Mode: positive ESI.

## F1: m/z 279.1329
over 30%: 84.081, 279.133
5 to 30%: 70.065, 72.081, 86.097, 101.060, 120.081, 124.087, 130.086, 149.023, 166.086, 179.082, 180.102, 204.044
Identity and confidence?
Ion formula probably C14H19N2O4+. This scan alone may not settle the call. Confidence 0.51. Elutes at 1.1 min.

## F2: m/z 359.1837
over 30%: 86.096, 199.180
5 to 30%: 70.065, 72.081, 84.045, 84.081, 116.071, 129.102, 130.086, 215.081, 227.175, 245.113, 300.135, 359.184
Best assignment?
Fragments with one fitting formula: 116.071 C5H10NO2+, 86.096 C5H12N+, 84.081 C5H10N+, 84.045 C4H6NO+, 72.081 C4H10N+, 70.065 C4H8N+. Often a marker: 86.096 (leucine or isoleucine immonium), 84.081 (lysine or pipecolate immonium), 70.065 (proline immonium); isomers are possible. No formula scored well. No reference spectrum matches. Elutes at 1.1 min.

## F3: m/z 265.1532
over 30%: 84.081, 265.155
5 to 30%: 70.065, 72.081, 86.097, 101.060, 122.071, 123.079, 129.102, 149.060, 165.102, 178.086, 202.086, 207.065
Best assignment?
[M+H]+ of C14H20N2O3; best candidate, uncertain: Feruloylputrescine, COc1cc(C=CC(=O)NCCCCN)ccc1O. Class: Cinnamic acids and derivatives. This scan alone may not settle the call. Confidence 0.69. Elutes at 1.2 min.
Chance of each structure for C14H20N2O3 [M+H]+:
Feruloylputrescine, COc1cc(C=CC(=O)NCCCCN)ccc1O (0.69)
COc1ccc(C=CC(=O)NCCCCN)cc1O (0.06)
not listed (0.25)

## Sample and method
Source: Mus musculus
Mass spectrometer: Q Exactive
Study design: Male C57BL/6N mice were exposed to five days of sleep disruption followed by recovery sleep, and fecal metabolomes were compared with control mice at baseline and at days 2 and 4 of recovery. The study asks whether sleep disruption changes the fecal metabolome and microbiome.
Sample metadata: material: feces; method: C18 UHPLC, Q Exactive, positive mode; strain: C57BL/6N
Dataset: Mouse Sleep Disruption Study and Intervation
